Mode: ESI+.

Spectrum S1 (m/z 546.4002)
Very strong (above 70% of base peak) at m/z 89.060	133.086.
Strong (30-70%) at m/z 71.086 [C5H11+].
Medium (10-30%) at m/z 85.101 [C6H13+]	121.065 [C8H9O+]	165.091 [C10H13O2+]	177.112	247.205 [C17H27O+]	291.232 [C19H31O2+]	529.373 [C29H53O8+ (loss of NH3)].
-> Tentatively CCCCCCCCCc1ccc(OCCOCCOCCOCCOCCOCCOCCO)cc1 or a related isomer (C29H52O8, [M+NH4]+). Likely class: Benzene and substituted derivatives. Confidence 0.52. It comes off at 426 s.
Structure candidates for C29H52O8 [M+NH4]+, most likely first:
- CCCCCCCCCc1ccc(OCCOCCOCCOCCOCCOCCOCCO)cc1 (22%)
- CCCCCCC(C)(C)c1ccc(OCCOCCOCCOCCOCCOCCOCCO)cc1 (18%)
- something else (60%)

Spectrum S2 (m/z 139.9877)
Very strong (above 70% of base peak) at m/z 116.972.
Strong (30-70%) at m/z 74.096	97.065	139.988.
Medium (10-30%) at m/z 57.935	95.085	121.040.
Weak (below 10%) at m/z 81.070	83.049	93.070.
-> Reads as inorganic or metal-containing ion. A better scan would help confirm this. Confidence 0.78. It comes off at 427 s.

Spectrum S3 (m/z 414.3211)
Very strong (above 70% of base peak) at m/z 271.154 [C14H23O5+].
Strong (30-70%) at m/z 71.086 [C5H11+]	89.060	121.065 [C8H9O+]	165.091 [C10H13O2+].
Medium (10-30%) at m/z 57.070 [C4H9+]	85.101 [C6H13+]	133.086	397.295 [C23H41O5+ (loss of NH3)].
Weak (below 10%) at m/z 209.117 [C12H17O3+].
-> Tentatively nonoxynol 4, CCCCCCCCCc1ccc(OCCOCCOCCOCCO)cc1 or a related isomer (C23H40O5, [M+NH4]+). Confidence 0.51. It comes off at 428 s.
Structure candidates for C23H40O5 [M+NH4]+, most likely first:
- CCCCCCC(C)(C)c1ccc(OCCOCCOCCOCCO)cc1 (30%)
- nonoxynol 4, CCCCCCCCCc1ccc(OCCOCCOCCOCCO)cc1 (19%)
- something else (51%)

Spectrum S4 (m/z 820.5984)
Very strong (above 70% of base peak) at m/z 71.086 [C5H11+]	85.101 [C6H13+]	89.060 [C4H9O2+]	133.086 [C6H13O3+].
Strong (30-70%) at m/z 57.070 [C4H9+].
Medium (10-30%) at m/z 59.049 [C3H7O+]	87.044 [C4H7O2+]	117.091 [C6H13O2+]	177.112 [C8H17O4+]	199.206 [C13H27O+].
-> Likely formula C40H82O15 ([M+NH4]+, ion C40H86NO15+). Confidence 0.86. It comes off at 428 s.
Structure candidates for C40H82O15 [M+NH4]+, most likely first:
- CCCCCCCCCCCCOCCOCCOCCOCCOCCOCCOCCOCCOCCOCCOCCOCCOCCOCCO (30%)
- something else (70%)

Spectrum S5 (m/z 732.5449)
Very strong (above 70% of base peak) at m/z 57.070 [C4H9+]	71.086 [C5H11+]	85.101 [C6H13+]	89.060 [C4H9O2+]	133.086 [C6H13O3+].
Strong (30-70%) at m/z 59.049 [C3H7O+].
Medium (10-30%) at m/z 87.044 [C4H7O2+]	177.112 [C8H17O4+]	199.205 [C13H27O+]	459.279 [C20H43O11+].
-> Likely formula C36H74O13 ([M+NH4]+, ion C36H78NO13+). Likely class: Organooxygen compounds. Confidence 0.88. It comes off at 429 s.
Structure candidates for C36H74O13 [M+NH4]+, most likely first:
- CCCCCCCCCCCCOCCOCCOCCOCCOCCOCCOCCOCCOCCOCCOCCOCCO (46%)
- something else (54%)

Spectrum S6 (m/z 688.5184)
Very strong (above 70% of base peak) at m/z 57.070 [C4H9+]	71.086 [C5H11+]	85.101 [C6H13+]	89.060 [C4H9O2+]	133.086 [C6H13O3+].
Strong (30-70%) at m/z 59.049 [C3H7O+].
Medium (10-30%) at m/z 87.044 [C4H7O2+]	177.112 [C8H17O4+]	199.205 [C13H27O+]	415.253 [C18H39O10+].
-> Tentatively CCCCCCCCCCCCOCCOCCOCCOCCOCCOCCOCCOCCOCCOCCOCCO or a related isomer (C34H70O12, [M+NH4]+). Likely class: Organooxygen compounds. Confidence 0.55. It comes off at 430 s.
Structure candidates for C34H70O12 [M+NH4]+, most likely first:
- CCCCCCCCCCCCOCCOCCOCCOCCOCCOCCOCCOCCOCCOCCOCCO (55%)
- something else (45%)

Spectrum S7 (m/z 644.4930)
Very strong (above 70% of base peak) at m/z 57.070 [C4H9+]	71.086 [C5H11+]	85.101 [C6H13+]	89.060 [C4H9O2+]	133.086 [C6H13O3+].
Strong (30-70%) at m/z 59.049 [C3H7O+].
Medium (10-30%) at m/z 99.117 [C7H15+]	177.112 [C8H17O4+]	199.206 [C13H27O+]	371.227 [C16H35O9+].
-> Tentatively CCCCCCCCCCCCOCCOCCOCCOCCOCCOCCOCCOCCOCCOCCO or a related isomer (C32H66O11, [M+NH4]+). Likely class: Organooxygen compounds. Confidence 0.52. It comes off at 431 s.
Structure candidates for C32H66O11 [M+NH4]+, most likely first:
- CCCCCCCCCCCCOCCOCCOCCOCCOCCOCCOCCOCCOCCOCCO (52%)
- something else (48%)

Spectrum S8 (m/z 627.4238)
Very strong (above 70% of base peak) at m/z 71.086 [C5H11+]	89.060.
Strong (30-70%) at m/z 57.070 [C4H9+]	59.049 [C3H7O+]	85.101 [C6H13+]	95.085 [C7H11+]	107.085 [C8H11+]	133.086	609.416 [C38H57O6+ (loss of H2O)]	627.417 [C38H59O7+ precursor].
-> Ion formula probably C38H59O7+. A better scan would help confirm this. Confidence 0.81. It comes off at 431 s.

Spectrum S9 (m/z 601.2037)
Very strong (above 70% of base peak) at m/z 601.204 [C32H34NaO10+ precursor].
Strong (30-70%) at m/z 233.078 [C11H14NaO4+].
Medium (10-30%) at m/z 71.086 [C5H11+]	85.101 [C6H13+]	89.060 [C4H9O2+]	381.094 [C19H18NaO7+]	479.167 [C25H28NaO8+].
Weak (below 10%) at m/z 57.070 [C4H9+]	59.049 [C3H7O+]	133.086 [C6H13O3+].
-> Likely formula C32H34O10 ([M+Na]+, ion C32H34NaO10+). This ion alone may not settle the call. Confidence 0.84. It comes off at 431 s.

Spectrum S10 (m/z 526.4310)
Very strong (above 70% of base peak) at m/z 89.060	133.086.
Strong (30-70%) at m/z 57.070 [C4H9+]	71.086 [C5H11+]	85.101 [C6H13+].
Medium (10-30%) at m/z 177.112	327.201 [C14H31O8+]	509.405 [C27H57O8+ (loss of NH3)].
Weak (below 10%) at m/z 87.044 [C4H7O2+]	99.117 [C7H15+].
-> Tentatively CCCCCCCCCCCCCOCCOCCOCCOCCOCCOCCOCCO or a related isomer (C27H56O8, [M+NH4]+). Likely class: Organooxygen compounds. Confidence 0.68. It comes off at 432 s.
Structure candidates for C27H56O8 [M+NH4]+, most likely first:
- CCCCCCCCCCCCCOCCOCCOCCOCCOCCOCCOCCO (68%)
- CC(C)CCCCCCCCCCOCCOCCOCCOCCOCCOCCOCCO (4%)
- something else (28%)

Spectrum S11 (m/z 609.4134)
Very strong (above 70% of base peak) at m/z 609.417 [C38H57O6+ precursor].
Medium (10-30%) at m/z 95.085 [C7H11+]	107.086 [C8H11+]	109.101 [C8H13+]	435.326 [C30H43O2+]	591.404 [C38H55O5+ (loss of H2O)].
Weak (below 10%) at m/z 81.070 [C6H9+]	83.085 [C6H11+]	105.070 [C8H9+]	119.085 [C9H11+].
-> Ion formula probably C38H57O6+. Confidence 0.64. It comes off at 433 s.

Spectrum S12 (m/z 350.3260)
Very strong (above 70% of base peak) at m/z 57.070 [C4H9+]	71.086 [C5H11+]	151.096 [C6H15O4+].
Strong (30-70%) at m/z 85.101 [C6H13+]	89.060	333.301 [C19H41O4+ (loss of NH3)].
Medium (10-30%) at m/z 133.086.
Weak (below 10%) at m/z 99.117 [C7H15+]	107.070 [C4H11O3+]	113.133 [C8H17+].
-> Tentatively 2-[2-(2-tridecoxyethoxy)ethoxy]ethanol, CCCCCCCCCCCCCOCCOCCOCCO or a related isomer (C19H40O4, [M+NH4]+). Likely class: Organooxygen compounds. Confidence 0.58. It comes off at 436 s.
Structure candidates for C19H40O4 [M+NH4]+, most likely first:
- 2-[2-(2-tridecoxyethoxy)ethoxy]ethanol, CCCCCCCCCCCCCOCCOCCOCCO (58%)
- 2-[2-[2-(11-methyldodecoxy)ethoxy]ethoxy]ethanol, CC(C)CCCCCCCCCCOCCOCCOCCO (7%)
- something else (35%)

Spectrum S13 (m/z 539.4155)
Very strong (above 70% of base peak) at m/z 89.060 [C4H9O2+].
Strong (30-70%) at m/z 57.070 [C4H9+]	71.086 [C5H11+]	133.086 [C6H13O3+].
Medium (10-30%) at m/z 85.101 [C6H13+]	177.112 [C8H17O4+].
Weak (below 10%) at m/z 59.049 [C3H7O+]	73.065 [C4H9O+]	87.044 [C4H7O2+]	117.091 [C6H13O2+].
-> [M+H]+ of C28H58O9; probably Octaethylene glycol monododecyl ether, CCCCCCCCCCCCOCCOCCOCCOCCOCCOCCOCCOCCO or a near isomer. Likely class: Organooxygen compounds. Confidence 0.70. It comes off at 437 s.
Structure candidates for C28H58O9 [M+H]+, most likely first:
- Octaethylene glycol monododecyl ether, CCCCCCCCCCCCOCCOCCOCCOCCOCCOCCOCCOCCO (70%)
- something else (30%)

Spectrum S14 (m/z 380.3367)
Very strong (above 70% of base peak) at m/z 89.060.
Strong (30-70%) at m/z 57.070 [C4H9+]	71.086 [C5H11+]	133.086	195.123 [C8H19O5+]	363.310 [C20H43O5+ (loss of NH3)].
Medium (10-30%) at m/z 85.101 [C6H13+].
Weak (below 10%) at m/z 107.070 [C4H11O3+]	177.112	364.313.
-> [M+NH4]+ of C20H42O5; probably 3,6,9,12-Tetraoxatetracosan-1-ol, CCCCCCCCCCCCOCCOCCOCCOCCO or a near isomer. Likely class: Organooxygen compounds. Confidence 0.80. It comes off at 439 s.
Structure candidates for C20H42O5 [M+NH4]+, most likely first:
- 3,6,9,12-Tetraoxatetracosan-1-ol, CCCCCCCCCCCCOCCOCCOCCOCCO (80%)
- 2-[2-[2-[2-(3-methylundecoxy)ethoxy]ethoxy]ethoxy]ethanol, CCCCCCCCC(C)CCOCCOCCOCCOCCO (6%)
- something else (14%)

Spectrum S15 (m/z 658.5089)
Very strong (above 70% of base peak) at m/z 89.060 [C4H9O2+].
Strong (30-70%) at m/z 57.070 [C4H9+]	71.086 [C5H11+]	133.086 [C6H13O3+].
Medium (10-30%) at m/z 85.101 [C6H13+]	177.112 [C8H17O4+].
Weak (below 10%) at m/z 87.044 [C4H7O2+]	117.091 [C6H13O2+]	641.484 [C33H69O11+ (loss of NH3)]	658.509 [C33H72NO11+ precursor].
-> Tentatively C13-Alcohol-10-ethoxylate, CCCCCCCCCCCCCOCCOCCOCCOCCOCCOCCOCCOCCOCCOCCO or a related isomer (C33H68O11, [M+NH4]+). Likely class: Organooxygen compounds. Confidence 0.53. It comes off at 440 s.
Structure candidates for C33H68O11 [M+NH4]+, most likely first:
- C13-Alcohol-10-ethoxylate, CCCCCCCCCCCCCOCCOCCOCCOCCOCCOCCOCCOCCOCCOCCO (38%)
- CC(C)CCCCCCCCCCOCCOCCOCCOCCOCCOCCOCCOCCOCCOCCO (4%)
- something else (58%)

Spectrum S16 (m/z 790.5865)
Very strong (above 70% of base peak) at m/z 89.060 [C4H9O2+].
Strong (30-70%) at m/z 57.070 [C4H9+]	71.086 [C5H11+]	133.086 [C6H13O3+].
Medium (10-30%) at m/z 59.049 [C3H7O+]	85.101 [C6H13+]	87.044 [C4H7O2+]	117.091 [C6H13O2+]	177.112 [C8H17O4+].
Weak (below 10%) at m/z 73.065 [C4H9O+].
-> Likely formula C39H80O14 ([M+NH4]+, ion C39H84NO14+). Likely class: Organooxygen compounds. Confidence 0.89. It comes off at 441 s.
Structure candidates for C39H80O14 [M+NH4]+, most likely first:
- CCCCCCCCCCCCCOCCOCCOCCOCCOCCOCCOCCOCCOCCOCCOCCOCCOCCO (26%)
- CC(C)CCCCCCCCCCOCCOCCOCCOCCOCCOCCOCCOCCOCCOCCOCCOCCOCCO (5%)
- something else (69%)

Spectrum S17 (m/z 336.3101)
Very strong (above 70% of base peak) at m/z 89.060	151.096 [C6H15O4+].
Strong (30-70%) at m/z 71.086 [C5H11+].
Medium (10-30%) at m/z 57.070 [C4H9+]	85.101 [C6H13+]	133.086	319.284 [C18H39O4+ (loss of NH3)].
Weak (below 10%) at m/z 81.070 [C6H9+]	95.086 [C7H11+]	109.101 [C8H13+].
-> [M+NH4]+ of C18H38O4; probably Triethylene Glycol Monododecyl Ether, CCCCCCCCCCCCOCCOCCOCCO or a near isomer. Likely class: Organooxygen compounds. Confidence 0.79. It comes off at 441 s.
Structure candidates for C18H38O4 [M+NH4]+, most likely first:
- Triethylene Glycol Monododecyl Ether, CCCCCCCCCCCCOCCOCCOCCO (79%)
- 2-[2-[2-(10-methylundecoxy)ethoxy]ethoxy]ethanol, CC(C)CCCCCCCCCOCCOCCOCCO (3%)
- something else (18%)

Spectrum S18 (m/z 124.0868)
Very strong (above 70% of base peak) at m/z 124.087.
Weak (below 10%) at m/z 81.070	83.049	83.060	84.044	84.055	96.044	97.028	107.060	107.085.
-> Composition C6H10N3+; not identified further. It comes off at 442 s.

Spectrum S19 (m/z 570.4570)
Very strong (above 70% of base peak) at m/z 89.060 [C4H9O2+].
Strong (30-70%) at m/z 57.070 [C4H9+]	71.086 [C5H11+]	133.086 [C6H13O3+].
Medium (10-30%) at m/z 85.101 [C6H13+]	177.112 [C8H17O4+]	371.227 [C16H35O9+]	553.431 [C29H61O9+ (loss of NH3)].
Weak (below 10%) at m/z 87.044 [C4H7O2+]	570.457 [C29H64NO9+ precursor].
-> Tentatively CCCCCCCCCCCCCOCCOCCOCCOCCOCCOCCOCCOCCO or a related isomer (C29H60O9, [M+NH4]+). Likely class: Organooxygen compounds. Confidence 0.52. It comes off at 443 s.
Structure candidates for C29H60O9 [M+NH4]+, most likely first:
- CCCCCCCCCCCCCOCCOCCOCCOCCOCCOCCOCCOCCO (41%)
- CC(C)CCCCCCCCCCOCCOCCOCCOCCOCCOCCOCCOCCO (10%)
- something else (49%)

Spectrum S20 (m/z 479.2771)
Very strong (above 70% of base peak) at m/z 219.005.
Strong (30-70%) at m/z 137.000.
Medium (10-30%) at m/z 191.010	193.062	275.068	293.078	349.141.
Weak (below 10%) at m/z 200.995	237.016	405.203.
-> Ranked ion formulas (unconfirmed): C23H44O8P+, score 0.51. Top candidate: [M+H]+ of C23H43O8P. Assuming C23H44O8P+: fragments: 405.203 C19H34O7P+, 349.141 C15H26O7P+, 293.078 C11H18O7P+, 237.016 C7H10O7P+, 219.005 C7H8O6P+, 200.995 C7H6O5P+, 193.062 C7H14O4P+, 191.010 C6H8O5P+, 137.000 C3H6O4P+. It comes off at 444 s.

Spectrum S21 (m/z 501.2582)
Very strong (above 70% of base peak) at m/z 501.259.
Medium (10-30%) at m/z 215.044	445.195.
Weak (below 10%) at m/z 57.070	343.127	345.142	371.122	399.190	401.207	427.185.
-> Losses from the precursor: C4H8 to 445.195. Low-mass fragments fit 57.070 C4H9+. It comes off at 444 s.

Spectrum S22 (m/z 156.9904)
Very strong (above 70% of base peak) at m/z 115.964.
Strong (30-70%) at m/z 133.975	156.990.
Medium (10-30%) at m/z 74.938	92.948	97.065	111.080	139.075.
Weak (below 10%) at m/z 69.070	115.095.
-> Reads as inorganic or metal-containing ion. A better scan would help confirm this. Confidence 0.78. It comes off at 445 s.

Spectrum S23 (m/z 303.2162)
Very strong (above 70% of base peak) at m/z 89.023 [C3H5O3+].
Strong (30-70%) at m/z 145.086 [C7H13O3+].
Medium (10-30%) at m/z 71.013 [C3H3O2+].
Weak (below 10%) at m/z 57.070 [C4H9+]	113.060 [C6H9O2+].
-> [M+H]+ of C16H30O5; best candidate, uncertain: dibutyl 2-butoxybutanedioate, CCCCOC(=O)CC(OCCCC)C(=O)OCCCC. Confidence 0.60. It comes off at 445 s.
Structure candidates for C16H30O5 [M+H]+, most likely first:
- dibutyl 2-butoxybutanedioate, CCCCOC(=O)CC(OCCCC)C(=O)OCCCC (60%)
- bis(2-methylpropyl) 2-(2-methylpropoxy)butanedioate, CC(C)COC(=O)CC(OCC(C)C)C(=O)OCC(C)C (9%)
- something else (31%)

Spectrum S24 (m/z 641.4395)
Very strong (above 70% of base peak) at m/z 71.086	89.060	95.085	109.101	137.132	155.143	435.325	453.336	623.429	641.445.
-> Losses from the precursor: H2O to 623.429. Low-mass fragments fit 155.143 C10H19O+, 137.132 C10H17+, 109.101 C8H13+, 95.085 C7H11+, 89.060 C4H9O2+, 71.086 C5H11+. It comes off at 445 s.

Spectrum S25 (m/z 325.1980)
Very strong (above 70% of base peak) at m/z 325.198 [C16H30NaO5+ precursor].
Weak (below 10%) at m/z 57.070 [C4H9+]	71.086 [C5H11+]	81.070 [C6H9+]	95.085 [C7H11+]	109.101 [C8H13+]	186.221	269.136 [C12H22NaO5+ (loss of C4H8)].
-> Ion formula probably C16H30NaO5+. Confidence 0.51. It comes off at 445 s.

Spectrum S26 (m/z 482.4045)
Very strong (above 70% of base peak) at m/z 89.060.
Strong (30-70%) at m/z 57.070 [C4H9+]	71.086 [C5H11+]	133.086	283.175 [C12H27O7+].
Medium (10-30%) at m/z 85.101 [C6H13+]	177.112	465.378 [C25H53O7+ (loss of NH3)].
Weak (below 10%) at m/z 60.081	130.086.
-> Likely formula C25H52O7 ([M+NH4]+, ion C25H56NO7+). Likely class: Organooxygen compounds. Confidence 0.84. It comes off at 446 s.
Structure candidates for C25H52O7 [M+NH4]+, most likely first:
- CCCCCCCCCCCCCOCCOCCOCCOCCOCCOCCO (28%)
- CCCCCCCCCCCC(C)OCCOCCOCCOCCOCCOCCO (in silico) (6%)
- something else (66%)

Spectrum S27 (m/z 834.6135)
Very strong (above 70% of base peak) at m/z 89.060 [C4H9O2+].
Strong (30-70%) at m/z 71.086 [C5H11+]	85.101 [C6H13+]	133.086 [C6H13O3+].
Medium (10-30%) at m/z 59.049 [C3H7O+]	87.044 [C4H7O2+]	117.091 [C6H13O2+]	177.112 [C8H17O4+]	257.247 [C16H33O2+].
Weak (below 10%) at m/z 199.206 [C13H27O+].
-> Tentatively CCCCCCCCCCCCCOCCOCCOCCOCCOCCOCCOCCOCCOCCOCCOCCOCCOCCOCCO or a related isomer (C41H84O15, [M+NH4]+). Likely class: Organooxygen compounds. Confidence 0.52. It comes off at 447 s.
Structure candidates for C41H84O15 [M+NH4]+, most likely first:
- CCCCCCCCCCCCCOCCOCCOCCOCCOCCOCCOCCOCCOCCOCCOCCOCCOCCOCCO (15%)
- CCCCCCCCCCOCC(C)OCC(C)OCC(C)OCCOCCOCCOCCOCCOCCOCCOCCOCCOCCOCCO (in silico) (10%)
- something else (75%)

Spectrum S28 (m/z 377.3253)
Very strong (above 70% of base peak) at m/z 89.060.
Strong (30-70%) at m/z 57.070 [C4H9+]	71.086 [C5H11+]	85.101 [C6H13+]	133.086	195.123 [C8H19O5+].
Medium (10-30%) at m/z 177.112	377.326 [C21H45O5+ precursor].
Weak (below 10%) at m/z 107.070 [C4H11O3+]	151.096 [C6H15O4+].
-> Tentatively 2-[2-[2-(2-tridecoxyethoxy)ethoxy]ethoxy]ethanol, CCCCCCCCCCCCCOCCOCCOCCOCCO or a related isomer (C21H44O5, [M+H]+). Likely class: Organooxygen compounds. Confidence 0.58. It comes off at 447 s.
Structure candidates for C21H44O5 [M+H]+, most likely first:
- 2-[2-[2-(2-tridecoxyethoxy)ethoxy]ethoxy]ethanol, CCCCCCCCCCCCCOCCOCCOCCOCCO (58%)
- something else (42%)

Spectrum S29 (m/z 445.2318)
Very strong (above 70% of base peak) at m/z 445.232 [C20H39NaO7P+ precursor].
Medium (10-30%) at m/z 179.068 [C8H12NaO3+]	259.034 [C8H13NaO6P+]	315.096 [C12H21NaO6P+]	389.169 [C16H31NaO7P+ (loss of C4H8)].
Weak (below 10%) at m/z 177.028 [C4H11NaO4P+]	287.102 [C11H21NaO5P+]	333.107 [C12H23NaO7P+]	343.164 [C15H29NaO5P+]	371.159 [C16H29NaO6P+ (loss of C4H10O)].
-> [M+Na]+ of C20H39O7P; best candidate, uncertain: dibutyl 2-dibutoxyphosphorylbutanedioate, CCCCOC(=O)CC(C(=O)OCCCC)P(=O)(OCCCC)OCCCC. Likely class: Organic phosphonic acids and derivatives. Confidence 0.54. It comes off at 447 s.
Structure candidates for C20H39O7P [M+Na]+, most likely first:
- dibutyl 2-dibutoxyphosphorylbutanedioate, CCCCOC(=O)CC(C(=O)OCCCC)P(=O)(OCCCC)OCCCC (54%)
- CC(C)COC(=O)CC(C(=O)OCC(C)C)P(=O)(OCC(C)C)OCC(C)C (in silico) (6%)
- something else (40%)

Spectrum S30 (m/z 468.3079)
Very strong (above 70% of base peak) at m/z 180.989 [C4H6O6P+].
Medium (10-30%) at m/z 162.979 [C4H4O5P+]	237.052 [C8H14O6P+]	293.115	423.250 [C20H40O7P+ (loss of C2H7N)].
Weak (below 10%) at m/z 152.995 [C3H6O5P+]	222.016	311.125 [C12H24O7P+]	349.177	367.188 [C16H32O7P+].
-> Likely formula C22H43O7P ([M+NH4]+, ion C22H47NO7P+). Confidence 0.74. It comes off at 447 s.

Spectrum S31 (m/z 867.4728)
Very strong (above 70% of base peak) at m/z 445.232 [C20H39NaO7P+].
Medium (10-30%) at m/z 389.169 [C16H31NaO7P+]	446.235.
Weak (below 10%) at m/z 179.068 [C8H12NaO3+]	259.034 [C8H13NaO6P+]	315.096 [C12H21NaO6P+].
-> Ion formula probably C40H78NaO14P2+. Confidence 0.73. It comes off at 448 s.

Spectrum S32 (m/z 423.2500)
Very strong (above 70% of base peak) at m/z 180.989 [C4H6O6P+].
Medium (10-30%) at m/z 152.995 [C3H6O5P+]	162.979 [C4H4O5P+]	237.052 [C8H14O6P+].
Weak (below 10%) at m/z 199.000 [C4H8O7P+]	222.016	293.115 [C12H22O6P+]	311.125 [C12H24O7P+].
-> [M+H]+ of C20H39O7P, probably dibutyl 2-dibutoxyphosphorylbutanedioate, CCCCOC(=O)CC(C(=O)OCCCC)P(=O)(OCCCC)OCCCC. Confidence 0.75. It comes off at 448 s.
Structure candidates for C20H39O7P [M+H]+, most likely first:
- dibutyl 2-dibutoxyphosphorylbutanedioate, CCCCOC(=O)CC(C(=O)OCCCC)P(=O)(OCCCC)OCCCC (75%)
- something else (25%)

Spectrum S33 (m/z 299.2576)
Very strong (above 70% of base peak) at m/z 57.070 [C4H9+]	62.060	69.070 [C5H9+]	81.070 [C6H9+]	83.085 [C6H11+]	95.085 [C7H11+]	97.101 [C7H13+].
Strong (30-70%) at m/z 71.086 [C5H11+]	109.101 [C8H13+]	245.226 [C18H29+ (loss of 3 H2O)].
-> Likely formula C18H34O3 ([M+H]+, ion C18H35O3+). Likely class: Fatty Acyls. Confidence 0.83. It comes off at 448 s.
Structure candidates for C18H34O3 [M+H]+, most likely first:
- 9-Oxooctadecanoic acid, CCCCCCCCCC(=O)CCCCCCCC(=O)O (30%)
- 10-Oxooctadecanoic acid, CCCCCCCCC(=O)CCCCCCCCC(=O)O (5%)
- FA 18:1+1O, CCCCCCCCC1OC1CCCCCCCC(=O)O (4%)
- something else (61%)

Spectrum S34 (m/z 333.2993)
Very strong (above 70% of base peak) at m/z 89.060.
Strong (30-70%) at m/z 57.070 [C4H9+]	71.086 [C5H11+]	85.101 [C6H13+]	151.096 [C6H15O4+].
Medium (10-30%) at m/z 133.086.
Weak (below 10%) at m/z 91.054 [C7H7+]	107.070 [C4H11O3+]	130.086	180.990.
-> Tentatively 2-[2-(2-tridecoxyethoxy)ethoxy]ethanol, CCCCCCCCCCCCCOCCOCCOCCO or a related isomer (C19H40O4, [M+H]+). Likely class: Organooxygen compounds. Confidence 0.64. It comes off at 450 s.
Structure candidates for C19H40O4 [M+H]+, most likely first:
- 2-[2-(2-tridecoxyethoxy)ethoxy]ethanol, CCCCCCCCCCCCCOCCOCCOCCO (64%)
- 2-[2-[2-(11-methyldodecoxy)ethoxy]ethoxy]ethanol, CC(C)CCCCCCCCCCOCCOCCOCCO (4%)
- something else (32%)

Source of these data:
Source given for the study: built environment
MS platform: Q Exactive
Surface location: floor_addIfOfficeOrLab
Method: C18 positive ESI Q Exactive Plus
Extract: 50% ethanol
Material: cloth surface swab
Setting: office building
Data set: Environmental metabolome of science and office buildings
Keywords: built environment
Accession: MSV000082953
